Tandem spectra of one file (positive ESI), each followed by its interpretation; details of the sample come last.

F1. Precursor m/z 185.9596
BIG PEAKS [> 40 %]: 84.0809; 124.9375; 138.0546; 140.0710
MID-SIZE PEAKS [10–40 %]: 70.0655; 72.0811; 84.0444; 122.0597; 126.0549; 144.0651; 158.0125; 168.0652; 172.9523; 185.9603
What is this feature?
No annotation. tR 18 s.

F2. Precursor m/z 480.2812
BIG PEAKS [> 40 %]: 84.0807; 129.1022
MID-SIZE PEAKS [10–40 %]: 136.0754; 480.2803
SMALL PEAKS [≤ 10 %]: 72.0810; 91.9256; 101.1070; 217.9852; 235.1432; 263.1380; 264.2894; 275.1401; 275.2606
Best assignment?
Fragments with one fitting formula: 136.0754 C8H10NO+, 129.1022 C6H13N2O+, 101.1070 C5H13N2+, 84.0807 C5H10N+, 72.0810 C4H10N+. Commonly read as 136.0754 (tyrosine immonium), 84.0807 (lysine or pipecolate immonium), though other structures fit. Candidate ion formulas, none certain: C23H38N5O6+ 0.12. tR 30 s.

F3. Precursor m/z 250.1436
BIG PEAKS [> 40 %]: 250.1438 [C14H20NO3+ (precursor)]
MID-SIZE PEAKS [10–40 %]: 192.1029; 208.1337 [C12H18NO2+ loss of C2H2O]
SMALL PEAKS [≤ 10 %]: 55.9132; 84.0807 [C5H10N+]; 93.1216; 153.0793 [C8H11NO2+•]; 215.7924; 225.9645; 232.1338 [C14H18NO2+ loss of H2O]
What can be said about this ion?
Best ion formula, uncertain: C14H20NO3+. Confidence 0.72. tR 209 s.

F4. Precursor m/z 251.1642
BIG PEAKS [> 40 %]: 251.1626 [C15H23O3+ (precursor)]
MID-SIZE PEAKS [10–40 %]: 81.0703 [C6H9+]; 125.0960 [C8H13O+]; 187.1490; 205.1595 [C14H21O+ loss of CH2O2]; 233.1556
SMALL PEAKS [≤ 10 %]: 91.9142; 93.0701 [C7H9+]; 95.9467; 109.1008 [C8H13+]; 122.1049; 177.0909 [C11H13O2+ loss of C4H10O]; 193.0600
Identity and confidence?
C15H23O3+; most likely C15H22O3 as [M+H]+. No structure assigned. Confidence 0.91. tR 267 s.

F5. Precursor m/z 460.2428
BIG PEAKS [> 40 %]: 417.2009 [C18H35NaO7P+ loss of C2H5N]
MID-SIZE PEAKS [10–40 %]: 120.9655; 297.2420 [C18H33O3+]; 399.1872
SMALL PEAKS [≤ 10 %]: 176.9001
What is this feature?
A weak lead: LPE 15:1, C20H40NO7P, [M+Na]+. Confidence 0.64. tR 340 s.

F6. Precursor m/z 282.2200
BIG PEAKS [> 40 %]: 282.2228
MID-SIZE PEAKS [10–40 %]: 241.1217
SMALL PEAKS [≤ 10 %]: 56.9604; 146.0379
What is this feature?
Best ion formula, uncertain: C20H28N+. This scan alone may not settle the call. tR 487 s.

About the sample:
Organism: Rattus norvegicus
Mass spectrometer: Q Exactive
Preparation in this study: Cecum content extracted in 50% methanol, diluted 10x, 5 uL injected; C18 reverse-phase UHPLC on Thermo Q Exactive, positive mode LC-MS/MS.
Setting: site MI
Extract: 50% MeOH
Material: cecum
Method: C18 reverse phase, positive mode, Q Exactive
Title: CMI - SEED - Cecum Metabolomics
Tags: rat, cecum, SEED, CMI
Accession: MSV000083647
